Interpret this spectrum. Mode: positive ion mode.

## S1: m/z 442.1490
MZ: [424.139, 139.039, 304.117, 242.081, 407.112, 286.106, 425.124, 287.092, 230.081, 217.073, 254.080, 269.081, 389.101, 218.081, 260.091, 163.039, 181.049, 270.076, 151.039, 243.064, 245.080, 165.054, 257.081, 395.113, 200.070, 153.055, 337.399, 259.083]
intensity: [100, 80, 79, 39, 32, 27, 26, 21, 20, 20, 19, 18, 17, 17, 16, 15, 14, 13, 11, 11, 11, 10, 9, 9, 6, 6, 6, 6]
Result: Ion C23H24NO8+, likely [M+H]+ of C23H23NO8; structure open. tR 4.0 min.
Assigned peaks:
- 139.039 C7H7O3+
- 151.039 C8H7O3+
- 153.055 C8H9O3+
- 163.039 C9H7O3+
- 165.054 C9H9O3+
- 181.049 C9H9O4+
- 200.070 C12H10NO2+
- 217.073 C12H11NO3+•
- 218.081 C12H12NO3+
- 230.081 C13H12NO3+
- 242.081 C14H12NO3+
- 243.064 C14H11O4+
- 245.080 C14H13O4+
- 257.081 C15H13O4+
- 260.091 C14H14NO4+
- 269.081 C16H13O4+
- 270.076 C15H12NO4+
- 286.106 C16H16NO4+
- 287.092 C16H15O5+
- 304.117 C16H18NO5+
- 389.101 C23H17O6+ loss of 2 H2O + NH3
- 395.113 C22H19O7+ loss of CH5NO
- 407.112 C23H19O7+ loss of H2O + NH3
- 424.139 C23H22NO7+ loss of H2O

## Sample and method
Source: Neolitsea sericea
Instrument: Orbitrap Fusion
Material: stem
Setting: botanical garden, adult live plants
Study: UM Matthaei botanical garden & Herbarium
Keywords: Plant peptides
